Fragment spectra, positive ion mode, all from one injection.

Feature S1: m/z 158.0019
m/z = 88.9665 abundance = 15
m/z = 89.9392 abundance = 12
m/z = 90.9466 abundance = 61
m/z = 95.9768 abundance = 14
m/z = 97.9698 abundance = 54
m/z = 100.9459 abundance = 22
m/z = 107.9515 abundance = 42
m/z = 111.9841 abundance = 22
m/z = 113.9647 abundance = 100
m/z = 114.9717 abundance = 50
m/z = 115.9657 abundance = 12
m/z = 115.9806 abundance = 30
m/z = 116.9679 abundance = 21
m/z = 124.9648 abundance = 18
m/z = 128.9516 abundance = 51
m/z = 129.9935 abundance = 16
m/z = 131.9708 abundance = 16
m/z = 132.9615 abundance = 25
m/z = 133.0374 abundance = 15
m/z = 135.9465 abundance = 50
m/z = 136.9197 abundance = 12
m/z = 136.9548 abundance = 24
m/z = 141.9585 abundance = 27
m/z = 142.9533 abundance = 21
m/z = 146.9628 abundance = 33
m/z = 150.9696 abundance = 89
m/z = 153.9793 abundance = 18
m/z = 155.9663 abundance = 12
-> Likely inorganic or metal-containing ion. A better scan would help confirm this. Estimated probability 0.78. Retention time: 899 s.

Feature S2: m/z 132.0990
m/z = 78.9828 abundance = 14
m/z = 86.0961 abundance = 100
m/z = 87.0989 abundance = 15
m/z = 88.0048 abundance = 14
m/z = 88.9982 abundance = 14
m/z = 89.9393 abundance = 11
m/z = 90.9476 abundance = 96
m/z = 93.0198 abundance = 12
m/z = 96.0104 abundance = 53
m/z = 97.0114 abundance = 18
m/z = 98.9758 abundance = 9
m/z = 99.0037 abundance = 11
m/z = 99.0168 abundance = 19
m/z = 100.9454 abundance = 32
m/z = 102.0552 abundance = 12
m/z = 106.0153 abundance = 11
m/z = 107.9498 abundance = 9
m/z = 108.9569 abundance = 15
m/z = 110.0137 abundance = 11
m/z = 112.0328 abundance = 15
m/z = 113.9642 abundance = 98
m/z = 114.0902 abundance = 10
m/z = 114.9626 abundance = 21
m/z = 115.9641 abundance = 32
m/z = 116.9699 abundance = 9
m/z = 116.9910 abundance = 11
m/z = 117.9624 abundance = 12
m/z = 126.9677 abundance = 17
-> No confident formula. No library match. Retention time: 898 s.

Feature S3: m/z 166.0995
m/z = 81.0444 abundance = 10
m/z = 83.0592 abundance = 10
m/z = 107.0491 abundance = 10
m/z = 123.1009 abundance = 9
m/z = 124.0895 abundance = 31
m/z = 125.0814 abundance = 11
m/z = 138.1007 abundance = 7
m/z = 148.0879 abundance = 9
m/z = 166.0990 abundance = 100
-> Ion formula probably C8H12N3O+. A better scan would help confirm this. Retention time: 859 s.

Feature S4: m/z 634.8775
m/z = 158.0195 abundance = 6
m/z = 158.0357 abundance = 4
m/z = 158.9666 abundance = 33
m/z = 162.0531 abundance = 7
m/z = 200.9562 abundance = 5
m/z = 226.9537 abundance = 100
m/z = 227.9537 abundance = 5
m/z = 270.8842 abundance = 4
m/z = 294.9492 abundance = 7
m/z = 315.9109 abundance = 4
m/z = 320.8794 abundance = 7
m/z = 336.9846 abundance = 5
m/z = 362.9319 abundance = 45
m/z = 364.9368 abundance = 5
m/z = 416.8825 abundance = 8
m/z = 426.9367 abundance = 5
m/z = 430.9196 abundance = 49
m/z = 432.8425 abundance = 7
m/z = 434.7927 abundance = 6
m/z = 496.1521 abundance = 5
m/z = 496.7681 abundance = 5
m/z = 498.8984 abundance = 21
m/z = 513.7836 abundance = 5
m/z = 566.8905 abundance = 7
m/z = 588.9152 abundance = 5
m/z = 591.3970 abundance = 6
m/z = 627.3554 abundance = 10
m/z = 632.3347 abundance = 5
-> Likely inorganic or metal-containing ion. Estimated probability 0.80. Retention time: 879 s.

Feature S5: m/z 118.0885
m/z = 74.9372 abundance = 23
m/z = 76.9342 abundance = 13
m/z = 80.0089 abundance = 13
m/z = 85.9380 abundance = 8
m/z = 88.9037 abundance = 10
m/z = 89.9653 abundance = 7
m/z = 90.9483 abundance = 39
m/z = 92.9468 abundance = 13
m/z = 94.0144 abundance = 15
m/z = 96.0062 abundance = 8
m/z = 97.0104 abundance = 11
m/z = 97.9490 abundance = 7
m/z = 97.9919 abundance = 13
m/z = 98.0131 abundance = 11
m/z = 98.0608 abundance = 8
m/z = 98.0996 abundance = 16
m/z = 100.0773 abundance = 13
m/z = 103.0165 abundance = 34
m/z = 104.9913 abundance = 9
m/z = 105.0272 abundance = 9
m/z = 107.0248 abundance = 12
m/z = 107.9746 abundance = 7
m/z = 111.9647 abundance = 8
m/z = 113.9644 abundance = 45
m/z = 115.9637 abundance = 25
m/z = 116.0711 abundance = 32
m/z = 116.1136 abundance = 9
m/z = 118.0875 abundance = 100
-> Losses from the precursor: H2O to 100.0773. By mass alone: 116.0711 C5H10NO2+. No confident formula. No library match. Retention time: 900 s.

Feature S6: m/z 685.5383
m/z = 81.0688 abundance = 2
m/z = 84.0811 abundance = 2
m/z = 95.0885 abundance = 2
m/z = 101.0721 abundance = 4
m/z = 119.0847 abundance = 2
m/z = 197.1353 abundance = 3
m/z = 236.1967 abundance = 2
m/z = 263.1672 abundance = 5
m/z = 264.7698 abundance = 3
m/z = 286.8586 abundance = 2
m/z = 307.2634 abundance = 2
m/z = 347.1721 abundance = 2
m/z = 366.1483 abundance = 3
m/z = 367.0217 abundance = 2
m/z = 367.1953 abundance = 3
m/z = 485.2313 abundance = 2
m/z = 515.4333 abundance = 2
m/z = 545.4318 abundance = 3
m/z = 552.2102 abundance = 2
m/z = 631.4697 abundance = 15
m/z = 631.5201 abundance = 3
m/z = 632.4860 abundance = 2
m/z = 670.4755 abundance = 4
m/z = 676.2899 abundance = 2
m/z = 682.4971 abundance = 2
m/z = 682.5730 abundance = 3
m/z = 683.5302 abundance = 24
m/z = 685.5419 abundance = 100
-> By mass alone: 101.0721 C4H9N2O+, 84.0811 C5H10N+. No confident formula. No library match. Retention time: 826 s.

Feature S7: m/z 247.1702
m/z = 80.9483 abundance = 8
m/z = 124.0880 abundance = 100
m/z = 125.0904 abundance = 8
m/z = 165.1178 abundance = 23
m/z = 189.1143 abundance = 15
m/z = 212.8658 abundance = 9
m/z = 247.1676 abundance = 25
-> Ion formula probably C12H19N6+. A better scan would help confirm this. Estimated probability 0.78. Retention time: 824 s.
Fragment ions: 247.1676 C12H19N6+ precursor; 189.1143 C10H13N4+; 124.0880 C6H10N3+

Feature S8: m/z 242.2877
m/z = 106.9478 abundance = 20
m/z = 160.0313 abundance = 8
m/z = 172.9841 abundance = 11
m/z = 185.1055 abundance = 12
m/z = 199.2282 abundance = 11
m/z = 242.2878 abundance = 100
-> Ion formula probably C16H36N+. A better scan would help confirm this. Retention time: 842 s.

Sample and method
Organism or sample type: Mus musculus
MS platform: maXis
Preparation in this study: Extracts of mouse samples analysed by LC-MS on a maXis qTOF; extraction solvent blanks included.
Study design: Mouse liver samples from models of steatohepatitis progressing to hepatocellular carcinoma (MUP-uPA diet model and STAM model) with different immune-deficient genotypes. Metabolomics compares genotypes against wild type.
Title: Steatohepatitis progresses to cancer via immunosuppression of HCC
Keywords: HCC, NAFLD, NASH
MassIVE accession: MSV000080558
